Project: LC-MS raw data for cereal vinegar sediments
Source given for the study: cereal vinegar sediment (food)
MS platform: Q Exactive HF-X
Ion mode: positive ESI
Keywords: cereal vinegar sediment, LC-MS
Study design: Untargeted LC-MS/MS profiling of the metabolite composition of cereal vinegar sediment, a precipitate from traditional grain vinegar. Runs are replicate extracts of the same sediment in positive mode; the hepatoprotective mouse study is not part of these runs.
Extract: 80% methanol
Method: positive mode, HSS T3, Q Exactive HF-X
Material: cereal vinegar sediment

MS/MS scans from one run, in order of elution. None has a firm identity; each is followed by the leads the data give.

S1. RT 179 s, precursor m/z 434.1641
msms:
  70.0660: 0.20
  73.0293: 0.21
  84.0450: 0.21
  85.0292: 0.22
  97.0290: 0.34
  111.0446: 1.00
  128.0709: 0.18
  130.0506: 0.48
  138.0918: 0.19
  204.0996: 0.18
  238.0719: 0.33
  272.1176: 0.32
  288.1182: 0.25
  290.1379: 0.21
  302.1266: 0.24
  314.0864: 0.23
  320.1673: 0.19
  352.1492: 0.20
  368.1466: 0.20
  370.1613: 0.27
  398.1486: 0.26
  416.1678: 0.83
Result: Ion C16H29NNaO11+, likely [M+Na]+ of C16H29NO11; structure open. Another ion of the same compound would help confirm this. Confidence 0.75.

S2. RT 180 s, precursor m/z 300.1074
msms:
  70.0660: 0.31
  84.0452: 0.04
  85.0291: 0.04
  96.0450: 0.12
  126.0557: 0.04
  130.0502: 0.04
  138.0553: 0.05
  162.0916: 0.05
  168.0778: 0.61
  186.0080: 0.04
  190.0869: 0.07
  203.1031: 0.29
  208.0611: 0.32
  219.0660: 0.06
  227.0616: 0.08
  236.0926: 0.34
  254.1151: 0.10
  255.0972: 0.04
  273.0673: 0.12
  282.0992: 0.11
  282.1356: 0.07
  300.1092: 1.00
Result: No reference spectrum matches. Formula: undetermined. Mass differences fit H2O to 282.0992, CH2O2 + H2O to 236.0926. By mass alone: 168.0778 C7H10N3O2+, 138.0553 C7H8NO2+, 96.0450 C5H6NO+, 84.0452 C4H6NO+, 70.0660 C4H8N+.

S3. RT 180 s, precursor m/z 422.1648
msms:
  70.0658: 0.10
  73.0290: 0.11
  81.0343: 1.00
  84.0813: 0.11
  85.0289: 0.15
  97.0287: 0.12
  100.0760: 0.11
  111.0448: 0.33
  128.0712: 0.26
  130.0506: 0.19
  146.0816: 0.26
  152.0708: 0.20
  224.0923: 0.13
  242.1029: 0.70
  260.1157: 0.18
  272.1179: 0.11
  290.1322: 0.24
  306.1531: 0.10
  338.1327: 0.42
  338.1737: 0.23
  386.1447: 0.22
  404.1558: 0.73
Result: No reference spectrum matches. Formula: undetermined. Mass differences fit H2O to 404.1558, 2 H2O to 386.1447, C6H12O6 to 242.1029. By mass alone: 146.0816 C6H12NO3+, 130.0506 C5H8NO3+, 128.0712 C6H10NO2+, 111.0448 C6H7O2+, 81.0343 C5H5O+.

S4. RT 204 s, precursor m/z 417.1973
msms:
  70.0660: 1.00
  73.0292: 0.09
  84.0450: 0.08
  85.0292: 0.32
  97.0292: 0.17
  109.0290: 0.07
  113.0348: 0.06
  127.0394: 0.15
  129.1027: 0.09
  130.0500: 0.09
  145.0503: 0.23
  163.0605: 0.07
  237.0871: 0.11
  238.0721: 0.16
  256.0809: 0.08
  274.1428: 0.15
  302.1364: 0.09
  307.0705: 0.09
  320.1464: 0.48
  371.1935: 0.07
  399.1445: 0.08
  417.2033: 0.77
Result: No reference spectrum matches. Tentative formulas, best first: C17H29N4O8+ (score 0.73, explains 88%). If right, neutral C17H28N4O8, [M+H]+. By mass alone: 145.0503 C6H9O4+, 127.0394 C6H7O3+, 97.0292 C5H5O2+, 85.0292 C4H5O2+, 70.0660 C4H8N+.

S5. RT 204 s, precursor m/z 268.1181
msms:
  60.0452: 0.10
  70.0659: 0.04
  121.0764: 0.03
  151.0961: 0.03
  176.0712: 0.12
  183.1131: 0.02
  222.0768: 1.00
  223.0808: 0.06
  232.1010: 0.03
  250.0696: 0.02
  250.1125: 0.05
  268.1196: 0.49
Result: Ion formula probably C13H18NO5+. A better scan would help confirm this. Confidence 0.71.

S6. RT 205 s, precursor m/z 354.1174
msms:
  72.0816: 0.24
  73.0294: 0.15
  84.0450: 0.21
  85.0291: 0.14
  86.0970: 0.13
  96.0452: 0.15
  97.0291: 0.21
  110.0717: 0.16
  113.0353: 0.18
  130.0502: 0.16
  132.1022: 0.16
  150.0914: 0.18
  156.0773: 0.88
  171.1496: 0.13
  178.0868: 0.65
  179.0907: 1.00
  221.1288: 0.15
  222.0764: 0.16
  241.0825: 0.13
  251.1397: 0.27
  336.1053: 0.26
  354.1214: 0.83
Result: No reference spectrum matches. Formula: undetermined. Mass differences fit C5H8O4 to 222.0764, C6H8O6 to 178.0868. By mass alone: 156.0773 C6H10N3O2+, 113.0353 C4H5N2O2+, 97.0291 C5H5O2+, 84.0450 C4H6NO+, 72.0816 C4H10N+.

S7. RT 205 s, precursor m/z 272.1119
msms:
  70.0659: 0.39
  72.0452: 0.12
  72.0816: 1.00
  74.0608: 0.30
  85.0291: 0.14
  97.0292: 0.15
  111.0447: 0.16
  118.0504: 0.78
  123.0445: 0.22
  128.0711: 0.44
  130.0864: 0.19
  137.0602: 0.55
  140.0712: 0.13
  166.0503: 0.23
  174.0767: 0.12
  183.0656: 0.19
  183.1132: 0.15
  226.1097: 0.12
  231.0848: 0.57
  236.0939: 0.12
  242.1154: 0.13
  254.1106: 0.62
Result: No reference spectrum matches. Formula: undetermined. Mass differences fit C5H8O4 to 140.0712. By mass alone: 128.0711 C6H10NO2+, 118.0504 C4H8NO3+, 74.0608 C3H8NO+, 72.0816 C4H10N+, 70.0659 C4H8N+.

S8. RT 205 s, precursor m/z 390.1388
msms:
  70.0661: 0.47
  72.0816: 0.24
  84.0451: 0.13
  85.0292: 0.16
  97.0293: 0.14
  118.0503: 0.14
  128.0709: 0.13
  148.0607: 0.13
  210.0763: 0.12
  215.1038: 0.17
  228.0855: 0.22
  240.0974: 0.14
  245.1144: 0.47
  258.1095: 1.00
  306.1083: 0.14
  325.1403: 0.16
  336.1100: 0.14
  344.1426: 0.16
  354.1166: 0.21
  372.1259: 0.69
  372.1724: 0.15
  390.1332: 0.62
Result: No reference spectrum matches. Formula: undetermined. Mass differences fit 3 H2O to 336.1100, C6H12O6 to 210.0763. By mass alone: 128.0709 C6H10NO2+, 118.0503 C4H8NO3+, 97.0293 C5H5O2+, 85.0292 C4H5O2+, 72.0816 C4H10N+.

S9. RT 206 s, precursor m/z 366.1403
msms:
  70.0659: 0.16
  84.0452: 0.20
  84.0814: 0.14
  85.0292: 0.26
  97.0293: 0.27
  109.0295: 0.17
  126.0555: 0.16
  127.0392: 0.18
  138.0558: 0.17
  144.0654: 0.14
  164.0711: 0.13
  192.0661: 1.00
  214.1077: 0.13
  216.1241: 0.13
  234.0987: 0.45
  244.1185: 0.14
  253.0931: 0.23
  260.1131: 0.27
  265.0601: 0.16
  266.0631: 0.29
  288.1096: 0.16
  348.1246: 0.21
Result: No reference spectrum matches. Tentative formulas, best first: C15H28NO5S2+ (score 0.10, explains 80%). Mass differences fit C5H8O4 to 234.0987. By mass alone: 138.0558 C7H8NO2+, 127.0392 C6H7O3+, 97.0293 C5H5O2+, 85.0292 C4H5O2+, 84.0452 C4H6NO+.

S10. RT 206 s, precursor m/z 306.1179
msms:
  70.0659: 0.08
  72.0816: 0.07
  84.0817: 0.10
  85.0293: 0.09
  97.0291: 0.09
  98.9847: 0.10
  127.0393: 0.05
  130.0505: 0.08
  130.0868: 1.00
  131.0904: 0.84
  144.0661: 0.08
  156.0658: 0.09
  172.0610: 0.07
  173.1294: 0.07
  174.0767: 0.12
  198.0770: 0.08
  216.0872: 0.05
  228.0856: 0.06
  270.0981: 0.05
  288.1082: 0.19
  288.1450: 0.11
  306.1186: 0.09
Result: Ion C12H20NO8+, likely [M+H]+ of C12H19NO8; structure open. Confidence 0.84.

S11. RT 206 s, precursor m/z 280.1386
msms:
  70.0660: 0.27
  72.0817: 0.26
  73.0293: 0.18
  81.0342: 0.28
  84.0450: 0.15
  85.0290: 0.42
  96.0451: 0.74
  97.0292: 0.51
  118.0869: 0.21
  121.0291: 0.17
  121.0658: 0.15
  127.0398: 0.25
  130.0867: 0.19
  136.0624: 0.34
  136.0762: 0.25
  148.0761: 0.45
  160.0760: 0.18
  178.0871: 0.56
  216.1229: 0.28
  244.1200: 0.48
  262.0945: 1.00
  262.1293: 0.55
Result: Ion C11H22NO7+, likely [M+H]+ of C11H21NO7; structure open. Confidence 0.71.

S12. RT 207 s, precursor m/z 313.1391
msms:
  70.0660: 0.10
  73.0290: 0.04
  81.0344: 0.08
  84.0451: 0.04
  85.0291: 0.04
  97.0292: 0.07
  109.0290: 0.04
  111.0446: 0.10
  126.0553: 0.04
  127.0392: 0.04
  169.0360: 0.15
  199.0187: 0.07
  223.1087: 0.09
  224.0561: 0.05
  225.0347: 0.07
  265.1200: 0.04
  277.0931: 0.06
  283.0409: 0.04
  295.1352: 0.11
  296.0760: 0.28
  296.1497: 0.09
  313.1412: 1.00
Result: Ion formula probably C14H21N2O6+. Another ion of the same compound would help confirm this. Confidence 0.86.

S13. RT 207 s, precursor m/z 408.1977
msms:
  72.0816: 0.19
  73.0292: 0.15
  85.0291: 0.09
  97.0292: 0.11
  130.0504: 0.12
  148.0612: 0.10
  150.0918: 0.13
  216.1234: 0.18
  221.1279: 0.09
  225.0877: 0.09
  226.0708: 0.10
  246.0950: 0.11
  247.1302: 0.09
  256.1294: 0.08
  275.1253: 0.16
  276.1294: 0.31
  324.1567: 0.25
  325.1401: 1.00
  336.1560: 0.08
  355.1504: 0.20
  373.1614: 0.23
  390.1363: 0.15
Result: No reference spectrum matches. Formula: undetermined. Mass differences fit H2O + NH3 to 373.1614. By mass alone: 150.0918 C9H12NO+, 130.0504 C5H8NO3+, 97.0292 C5H5O2+, 73.0292 C3H5O2+, 72.0816 C4H10N+.

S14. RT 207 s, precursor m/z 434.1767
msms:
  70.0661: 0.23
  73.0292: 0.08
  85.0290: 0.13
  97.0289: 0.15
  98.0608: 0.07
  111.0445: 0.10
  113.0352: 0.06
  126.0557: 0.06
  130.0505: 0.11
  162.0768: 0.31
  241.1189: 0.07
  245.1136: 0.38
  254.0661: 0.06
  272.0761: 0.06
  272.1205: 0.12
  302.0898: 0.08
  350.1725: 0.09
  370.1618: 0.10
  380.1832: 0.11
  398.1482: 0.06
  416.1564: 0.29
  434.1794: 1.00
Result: Ion formula probably C17H28N3O10+. Confidence 0.53.

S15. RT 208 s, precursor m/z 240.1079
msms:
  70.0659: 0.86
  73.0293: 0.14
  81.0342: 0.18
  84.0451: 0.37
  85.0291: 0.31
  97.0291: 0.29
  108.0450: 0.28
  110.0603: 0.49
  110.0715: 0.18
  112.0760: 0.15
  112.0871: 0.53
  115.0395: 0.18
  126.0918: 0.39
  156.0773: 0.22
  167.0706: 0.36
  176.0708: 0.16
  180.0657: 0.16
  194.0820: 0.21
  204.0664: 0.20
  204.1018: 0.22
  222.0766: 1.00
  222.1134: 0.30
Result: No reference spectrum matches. Formula: undetermined. By mass alone: 112.0871 C5H10N3+, 97.0291 C5H5O2+, 85.0291 C4H5O2+, 84.0451 C4H6NO+, 70.0659 C4H8N+.

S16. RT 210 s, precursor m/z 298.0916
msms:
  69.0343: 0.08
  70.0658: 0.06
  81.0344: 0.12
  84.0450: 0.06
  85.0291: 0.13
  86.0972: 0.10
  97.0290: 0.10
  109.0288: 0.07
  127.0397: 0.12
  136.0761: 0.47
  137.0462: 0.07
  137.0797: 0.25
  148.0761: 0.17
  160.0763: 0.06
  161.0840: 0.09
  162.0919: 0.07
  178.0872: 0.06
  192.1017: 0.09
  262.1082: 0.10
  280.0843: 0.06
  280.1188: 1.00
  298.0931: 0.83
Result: Ion formula probably C13H16NO7+. A better scan would help confirm this.

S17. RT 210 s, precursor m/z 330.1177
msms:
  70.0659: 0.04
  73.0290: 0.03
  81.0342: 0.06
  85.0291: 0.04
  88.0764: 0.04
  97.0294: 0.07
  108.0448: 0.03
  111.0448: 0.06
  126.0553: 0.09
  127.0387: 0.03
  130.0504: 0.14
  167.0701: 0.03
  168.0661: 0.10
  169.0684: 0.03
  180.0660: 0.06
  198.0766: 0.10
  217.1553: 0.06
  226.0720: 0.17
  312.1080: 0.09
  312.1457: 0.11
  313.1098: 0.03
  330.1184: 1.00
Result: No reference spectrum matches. Formula: undetermined. Mass differences fit H2O to 312.1080, C5H8O4 to 198.0766, C6H10O5 to 168.0661, C8H13NO5 to 127.0387. By mass alone: 168.0661 C8H10NO3+, 130.0504 C5H8NO3+, 126.0553 C6H8NO2+, 111.0448 C6H7O2+, 97.0294 C5H5O2+.

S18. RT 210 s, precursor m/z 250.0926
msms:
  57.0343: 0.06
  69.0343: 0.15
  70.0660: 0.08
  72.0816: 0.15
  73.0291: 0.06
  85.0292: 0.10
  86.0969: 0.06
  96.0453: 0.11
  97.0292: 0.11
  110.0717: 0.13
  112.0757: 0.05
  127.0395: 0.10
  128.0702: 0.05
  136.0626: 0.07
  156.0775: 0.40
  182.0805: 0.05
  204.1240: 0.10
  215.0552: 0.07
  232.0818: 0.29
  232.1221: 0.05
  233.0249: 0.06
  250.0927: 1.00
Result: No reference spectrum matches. Formula: undetermined. By mass alone: 156.0775 C6H10N3O2+, 110.0717 C5H8N3+, 96.0453 C5H6NO+, 72.0816 C4H10N+, 69.0343 C4H5O+.

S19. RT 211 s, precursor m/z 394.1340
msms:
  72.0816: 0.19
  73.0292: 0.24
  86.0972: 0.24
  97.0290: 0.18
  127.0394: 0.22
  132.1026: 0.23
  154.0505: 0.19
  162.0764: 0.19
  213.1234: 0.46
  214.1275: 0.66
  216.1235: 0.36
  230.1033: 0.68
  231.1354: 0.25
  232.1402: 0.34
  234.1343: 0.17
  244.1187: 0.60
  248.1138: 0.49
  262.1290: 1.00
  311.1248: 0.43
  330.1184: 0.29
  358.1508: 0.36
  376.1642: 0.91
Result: Ion formula probably C15H24NO11+. Confidence 0.52.

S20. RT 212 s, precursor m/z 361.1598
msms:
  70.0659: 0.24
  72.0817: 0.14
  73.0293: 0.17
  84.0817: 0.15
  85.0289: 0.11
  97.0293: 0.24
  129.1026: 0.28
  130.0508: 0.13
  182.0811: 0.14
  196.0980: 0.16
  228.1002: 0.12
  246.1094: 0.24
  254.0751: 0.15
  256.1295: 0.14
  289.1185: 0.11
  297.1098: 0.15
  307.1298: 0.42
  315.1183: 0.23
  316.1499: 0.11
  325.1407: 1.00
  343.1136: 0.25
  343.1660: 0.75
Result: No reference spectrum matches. Formula: undetermined. Mass differences fit 2 H2O to 325.1407, 3 H2O to 307.1298. By mass alone: 129.1026 C6H13N2O+, 97.0293 C5H5O2+, 84.0817 C5H10N+, 73.0293 C3H5O2+, 70.0659 C4H8N+.

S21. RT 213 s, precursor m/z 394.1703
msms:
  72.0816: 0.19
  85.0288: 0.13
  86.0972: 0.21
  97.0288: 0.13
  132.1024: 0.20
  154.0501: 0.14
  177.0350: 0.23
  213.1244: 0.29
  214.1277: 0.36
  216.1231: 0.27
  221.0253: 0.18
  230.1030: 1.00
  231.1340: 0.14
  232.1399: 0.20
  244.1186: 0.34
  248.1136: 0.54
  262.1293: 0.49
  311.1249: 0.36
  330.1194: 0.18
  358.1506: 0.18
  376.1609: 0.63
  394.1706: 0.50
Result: Ion formula probably C16H28NO10+. Confidence 0.75.

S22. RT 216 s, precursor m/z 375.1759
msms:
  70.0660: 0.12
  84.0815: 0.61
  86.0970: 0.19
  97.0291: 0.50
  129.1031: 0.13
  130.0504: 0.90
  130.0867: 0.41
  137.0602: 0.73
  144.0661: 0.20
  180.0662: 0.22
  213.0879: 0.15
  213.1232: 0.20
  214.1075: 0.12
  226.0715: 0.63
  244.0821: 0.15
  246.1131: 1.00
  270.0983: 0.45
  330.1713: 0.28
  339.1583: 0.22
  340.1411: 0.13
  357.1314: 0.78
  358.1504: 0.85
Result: Ion formula probably C16H27N2O8+. The call may need more than this one scan. Confidence 0.59.
